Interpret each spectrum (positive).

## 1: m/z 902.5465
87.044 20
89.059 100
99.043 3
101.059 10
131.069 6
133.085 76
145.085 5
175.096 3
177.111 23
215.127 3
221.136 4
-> Tentative composition C39H84NO21+. Estimated probability 0.61. Elutes at 4.9 min.
Annotated peaks: m/z 87.044 C4H7O2+; m/z 89.059 C4H9O2+; m/z 101.059 C5H9O2+; m/z 131.069 C6H11O3+; m/z 133.085 C6H13O3+; m/z 145.085 C7H13O3+; m/z 177.111 C8H17O4+

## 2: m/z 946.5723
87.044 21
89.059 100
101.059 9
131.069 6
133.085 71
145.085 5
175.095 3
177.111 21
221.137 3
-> C41H88NO22+; most likely C41H84O22 as [M+NH4]+. No structure assigned. Estimated probability 0.74. Elutes at 5.0 min.
Annotated peaks: m/z 87.044 C4H7O2+; m/z 89.059 C4H9O2+; m/z 101.059 C5H9O2+; m/z 131.069 C6H11O3+; m/z 133.085 C6H13O3+; m/z 145.085 C7H13O3+; m/z 177.111 C8H17O4+

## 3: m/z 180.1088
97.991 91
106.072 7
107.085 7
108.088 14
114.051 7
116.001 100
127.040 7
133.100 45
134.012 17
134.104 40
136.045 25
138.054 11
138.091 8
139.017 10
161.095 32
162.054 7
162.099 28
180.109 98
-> Ion formula C11H15O2+; adduct and structure open. The selected precursor is its M+1 isotope peak. Elutes at 4.7 min.

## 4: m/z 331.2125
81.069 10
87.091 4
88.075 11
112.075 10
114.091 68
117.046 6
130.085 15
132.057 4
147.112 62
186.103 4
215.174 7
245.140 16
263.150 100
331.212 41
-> Losses from the precursor: C5H8 to 263.150. Low-mass fragments fit 147.112 C6H15N2O2+, 130.085 C6H12NO2+, 114.091 C6H12NO+, 112.075 C6H10NO+, 88.075 C4H10NO+, 81.069 C6H9+. No formula scored well. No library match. Elutes at 4.7 min.

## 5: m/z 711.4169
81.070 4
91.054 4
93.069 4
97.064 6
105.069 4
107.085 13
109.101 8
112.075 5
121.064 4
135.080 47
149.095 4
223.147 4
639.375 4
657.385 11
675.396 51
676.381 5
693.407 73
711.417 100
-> Tentative composition C40H59N2O9+. Estimated probability 0.58. Elutes at 5.0 min.
Annotated peaks: m/z 81.070 C6H9+; m/z 91.054 C7H7+; m/z 93.069 C7H9+; m/z 97.064 C6H9O+; m/z 105.069 C8H9+; m/z 107.085 C8H11+; m/z 109.101 C8H13+; m/z 112.075 C6H10NO+; m/z 121.064 C8H9O+; m/z 135.080 C9H11O+; m/z 149.095 C10H13O+; m/z 223.147 C17H19+; m/z 639.375 C40H51N2O5+; m/z 657.385 C40H53N2O6+; m/z 675.396 C40H55N2O7+; m/z 676.381 C40H54NO8+; m/z 693.407 C40H57N2O8+; m/z 711.417 C40H59N2O9+ precursor

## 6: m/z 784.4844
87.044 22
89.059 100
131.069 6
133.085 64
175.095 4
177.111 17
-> Likely HO-PEG17-OH, OCCOCCOCCOCCOCCOCCOCCOCCOCCOCCOCCOCCOCCOCCOCCOCCOCCO (C34H70O18, [M+NH4]+). Estimated probability 0.87. Elutes at 4.9 min.
Candidates for C34H70O18 [M+NH4]+, with the chance of each: 87% HO-PEG17-OH, OCCOCCOCCOCCOCCOCCOCCOCCOCCOCCOCCOCCOCCOCCOCCOCCOCCO; 13% something else
Annotated peaks: m/z 87.044 C4H7O2+; m/z 89.059 C4H9O2+ from *CCOCCO; m/z 131.069 C6H11O3+; m/z 133.085 C6H13O3+ from *CCOCCOCCO; m/z 177.111 C8H17O4+ from *CCOCCOCCOCCO

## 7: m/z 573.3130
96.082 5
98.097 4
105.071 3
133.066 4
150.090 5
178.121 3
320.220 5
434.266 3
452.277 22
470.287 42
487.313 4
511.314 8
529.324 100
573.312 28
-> Tentative composition C31H45N2O8+. Estimated probability 0.79. Elutes at 5.1 min.
Annotated peaks: m/z 150.090 C9H12NO+; m/z 320.220 C19H30NO3+; m/z 452.277 C28H38NO4+; m/z 470.287 C28H40NO5+; m/z 487.313 C28H43N2O5+; m/z 511.314 C30H43N2O5+; m/z 529.324 C30H45N2O6+; m/z 573.312 C31H45N2O8+ precursor

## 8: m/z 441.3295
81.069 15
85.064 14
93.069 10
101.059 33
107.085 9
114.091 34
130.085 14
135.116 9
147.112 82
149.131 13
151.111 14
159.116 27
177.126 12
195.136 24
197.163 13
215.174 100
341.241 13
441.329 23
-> Ranked ion formulas (unconfirmed): C24H45N2O5+ 0.86. Assuming C24H45N2O5+: main product ions: 341.241 C18H33N2O4+, 215.174 C11H23N2O2+, 197.163 C11H21N2O+, 195.136 C12H19O2+, 177.126 C12H17O+, 159.116 C12H15+, 151.111 C10H15O+, 149.131 C11H17+, 147.112 C6H15N2O2+, 135.116 C10H15+, 130.085 C6H12NO2+, 114.091 C6H12NO+, 107.085 C8H11+, 101.059 C5H9O2+, 93.069 C7H9+, 85.064 C5H9O+, 81.069 C6H9+. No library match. Elutes at 4.7 min.

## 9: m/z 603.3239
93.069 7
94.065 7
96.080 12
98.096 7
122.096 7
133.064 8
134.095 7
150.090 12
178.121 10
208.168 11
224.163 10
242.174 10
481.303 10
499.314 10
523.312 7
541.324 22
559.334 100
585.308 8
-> Tentative composition C32H47N2O9+. Estimated probability 0.59. Elutes at 4.9 min.
Annotated peaks: m/z 93.069 C7H9+; m/z 94.065 C6H8N+; m/z 96.080 C6H10N+; m/z 98.096 C6H12N+; m/z 122.096 C8H12N+; m/z 133.064 C9H9O+; m/z 134.095 C9H12N+; m/z 150.090 C9H12NO+; m/z 178.121 C11H16NO+; m/z 208.168 C13H22NO+; m/z 224.163 C13H22NO2+; m/z 242.174 C13H24NO3+; m/z 481.303 C29H41N2O4+; m/z 499.314 C29H43N2O5+; m/z 523.312 C31H43N2O5+; m/z 541.324 C31H45N2O6+; m/z 559.334 C31H47N2O7+

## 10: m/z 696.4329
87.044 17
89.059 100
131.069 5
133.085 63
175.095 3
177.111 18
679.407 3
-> Likely HO-PEG15-OH, OCCOCCOCCOCCOCCOCCOCCOCCOCCOCCOCCOCCOCCOCCOCCO (C30H62O16, [M+NH4]+). Estimated probability 0.89. Elutes at 4.7 min.
Candidates for C30H62O16 [M+NH4]+, with the chance of each: 89% HO-PEG15-OH, OCCOCCOCCOCCOCCOCCOCCOCCOCCOCCOCCOCCOCCOCCOCCO; 11% something else
Annotated peaks: m/z 87.044 C4H7O2+; m/z 89.059 C4H9O2+ from *CCOCCO; m/z 131.069 C6H11O3+; m/z 133.085 C6H13O3+ from *CCOCCOCCO; m/z 177.111 C8H17O4+ from *CCOCCOCCOCCO

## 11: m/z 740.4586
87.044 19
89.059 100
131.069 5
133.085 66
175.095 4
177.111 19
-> Likely HO-PEG16-OH, OCCOCCOCCOCCOCCOCCOCCOCCOCCOCCOCCOCCOCCOCCOCCOCCO (C32H66O17, [M+NH4]+). Class: Organooxygen compounds. Estimated probability 0.84. Elutes at 4.8 min.
Candidates for C32H66O17 [M+NH4]+, with the chance of each: 84% HO-PEG16-OH, OCCOCCOCCOCCOCCOCCOCCOCCOCCOCCOCCOCCOCCOCCOCCOCCO; 16% something else
Annotated peaks: m/z 87.044 C4H7O2+; m/z 89.059 C4H9O2+ from *CCOCCO; m/z 131.069 C6H11O3+; m/z 133.085 C6H13O3+ from *CCOCCOCCO; m/z 177.111 C8H17O4+ from *CCOCCOCCOCCO

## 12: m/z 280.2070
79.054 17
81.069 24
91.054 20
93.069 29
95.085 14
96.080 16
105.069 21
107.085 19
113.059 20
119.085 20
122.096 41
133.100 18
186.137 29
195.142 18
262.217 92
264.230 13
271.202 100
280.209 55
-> Low-mass fragments fit 133.100 C10H13+, 122.096 C8H12N+, 119.085 C9H11+, 107.085 C8H11+, 105.069 C8H9+, 96.080 C6H10N+, 95.085 C7H11+, 93.069 C7H9+, 91.054 C7H7+, 81.069 C6H9+, 79.054 C6H7+. Often a marker: 91.054 (benzyl or tropylium); isomers are possible. No formula scored well. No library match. Elutes at 4.8 min.

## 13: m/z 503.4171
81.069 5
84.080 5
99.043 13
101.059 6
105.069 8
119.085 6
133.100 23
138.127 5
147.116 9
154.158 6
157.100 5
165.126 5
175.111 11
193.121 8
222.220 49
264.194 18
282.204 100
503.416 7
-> Ranked ion formulas (unconfirmed): C31H55N2O3+ 0.81. If right, neutral C31H54N2O3, [M+H]+. Assuming C31H55N2O3+: assigned ions: 282.204 C16H28NO3+, 264.194 C16H26NO2+, 222.220 C15H28N+, 193.121 C12H17O2+, 175.111 C12H15O+, 165.126 C11H17O+, 157.100 C12H13+, 154.158 C10H20N+, 147.116 C11H15+, 138.127 C9H16N+, 133.100 C10H13+, 119.085 C9H11+, 105.069 C8H9+, 101.059 C5H9O2+, 99.043 C5H7O2+, 84.080 C5H10N+, 81.069 C6H9+. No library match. Elutes at 4.8 min.

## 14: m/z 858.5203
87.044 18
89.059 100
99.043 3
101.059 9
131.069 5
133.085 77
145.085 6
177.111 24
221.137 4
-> Tentative composition C37H80NO20+. Estimated probability 0.69. Elutes at 4.8 min.
Annotated peaks: m/z 87.044 C4H7O2+; m/z 89.059 C4H9O2+; m/z 101.059 C5H9O2+; m/z 131.069 C6H11O3+; m/z 133.085 C6H13O3+; m/z 145.085 C7H13O3+; m/z 177.111 C8H17O4+

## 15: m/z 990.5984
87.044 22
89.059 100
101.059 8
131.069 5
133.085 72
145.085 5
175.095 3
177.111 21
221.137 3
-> Low-mass fragments fit 133.085 C6H13O3+, 131.069 C6H11O3+, 101.059 C5H9O2+, 89.059 C4H9O2+, 87.044 C4H7O2+. Often a marker: 133.085 (polyethylene glycol unit), 89.059 (polyethylene glycol unit); isomers are possible. No formula scored well. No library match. Elutes at 5.1 min.

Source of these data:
Source given for the study: environmental samples
Acquired on: Q Exactive
Preparation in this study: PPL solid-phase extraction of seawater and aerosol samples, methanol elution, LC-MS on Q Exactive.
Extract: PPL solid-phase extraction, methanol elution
Time: bloom 1
Title: IIN - MART2018 Sea Spray Aerosol
